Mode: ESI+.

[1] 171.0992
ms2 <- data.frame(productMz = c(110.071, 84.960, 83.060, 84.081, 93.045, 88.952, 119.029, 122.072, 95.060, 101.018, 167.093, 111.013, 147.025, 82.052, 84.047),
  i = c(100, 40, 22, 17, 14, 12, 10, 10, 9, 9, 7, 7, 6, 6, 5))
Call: Low-mass fragments fit 95.060 C5H7N2+. Eluted at 0.2 min.

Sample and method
Source: Mus musculus
Acquired on: impact
Method: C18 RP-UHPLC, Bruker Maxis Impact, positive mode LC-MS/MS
